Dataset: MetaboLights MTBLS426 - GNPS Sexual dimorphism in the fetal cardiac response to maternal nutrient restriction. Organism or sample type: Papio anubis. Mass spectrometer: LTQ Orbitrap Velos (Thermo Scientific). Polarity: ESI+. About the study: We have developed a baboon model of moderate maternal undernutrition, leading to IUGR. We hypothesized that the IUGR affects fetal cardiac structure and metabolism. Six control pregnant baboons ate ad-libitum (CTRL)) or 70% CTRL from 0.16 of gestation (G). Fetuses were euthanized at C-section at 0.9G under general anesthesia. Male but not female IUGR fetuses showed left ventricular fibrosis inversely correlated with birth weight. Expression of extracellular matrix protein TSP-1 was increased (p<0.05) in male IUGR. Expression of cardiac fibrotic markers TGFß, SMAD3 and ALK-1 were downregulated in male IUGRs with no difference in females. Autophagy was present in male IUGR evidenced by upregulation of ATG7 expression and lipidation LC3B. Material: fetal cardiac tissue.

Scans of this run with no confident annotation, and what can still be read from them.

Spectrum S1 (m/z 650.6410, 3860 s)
650.6453:2[C42H84NO3+ (precursor)] 633.6388:12 632.6344:100[C42H82NO2+ (H2O lost)] 614.6239:8[C42H80NO+ (2 H2O lost)] 366.3734:3 349.3471:2 331.3364:1 302.3055:7[C18H40NO2+] 285.2980:2 284.2950:47[C18H38NO+] 267.2878:1 266.2846:24[C18H36N+] 254.2846:2 123.1169:2 111.1169:1 109.1011:3 97.1011:2 95.0854:3
ID: A weak lead: Cer 42:1;O2, C42H83NO3, [M+H]+.

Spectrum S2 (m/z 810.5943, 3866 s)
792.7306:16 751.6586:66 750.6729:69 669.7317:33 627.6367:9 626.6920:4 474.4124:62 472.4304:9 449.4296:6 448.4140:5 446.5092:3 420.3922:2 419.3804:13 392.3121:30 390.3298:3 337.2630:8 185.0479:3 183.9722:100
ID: Ion formula probably C46H85NO8P+. This scan alone may not settle the call. Much of the strong signal is not assigned to this ion.

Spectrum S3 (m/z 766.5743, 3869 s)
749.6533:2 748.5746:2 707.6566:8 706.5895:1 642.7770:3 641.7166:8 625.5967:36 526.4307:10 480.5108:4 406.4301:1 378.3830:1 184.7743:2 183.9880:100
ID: Ion formula probably C44H81NO7P+. This scan alone may not settle the call.

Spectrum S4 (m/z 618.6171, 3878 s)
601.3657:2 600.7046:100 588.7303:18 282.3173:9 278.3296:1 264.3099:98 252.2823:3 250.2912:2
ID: Ion formula probably C41H80NO2+. This scan alone may not settle the call. Much of the strong signal is not assigned to this ion.

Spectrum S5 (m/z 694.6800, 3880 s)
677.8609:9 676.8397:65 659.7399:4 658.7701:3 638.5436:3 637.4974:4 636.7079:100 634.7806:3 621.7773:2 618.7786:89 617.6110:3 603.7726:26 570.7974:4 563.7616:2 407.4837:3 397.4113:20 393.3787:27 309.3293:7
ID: Reads as inorganic or metal-containing ion.

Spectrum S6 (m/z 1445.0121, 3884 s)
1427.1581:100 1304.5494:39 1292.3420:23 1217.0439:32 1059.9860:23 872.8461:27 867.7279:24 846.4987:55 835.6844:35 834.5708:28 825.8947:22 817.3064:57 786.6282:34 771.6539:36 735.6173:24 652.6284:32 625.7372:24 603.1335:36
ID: Ion formula probably C79H146NO17P2+. What was isolated is the M+2 isotope of that ion.

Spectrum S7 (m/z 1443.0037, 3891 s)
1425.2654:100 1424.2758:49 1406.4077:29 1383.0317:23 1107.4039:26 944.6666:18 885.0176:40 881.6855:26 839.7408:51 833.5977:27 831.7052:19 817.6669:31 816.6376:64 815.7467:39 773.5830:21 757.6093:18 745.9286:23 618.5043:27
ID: Ion formula probably C79H146NO17P2+. Much of the strong signal is not assigned to this ion.

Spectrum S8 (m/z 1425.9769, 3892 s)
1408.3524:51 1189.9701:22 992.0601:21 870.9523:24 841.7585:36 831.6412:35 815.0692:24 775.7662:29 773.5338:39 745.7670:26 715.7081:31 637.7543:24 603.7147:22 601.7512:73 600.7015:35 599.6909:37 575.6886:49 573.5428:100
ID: Ion formula probably C79H143O17P2+. Another ion of the same compound would help confirm this. Much of the strong signal is not assigned to this ion.
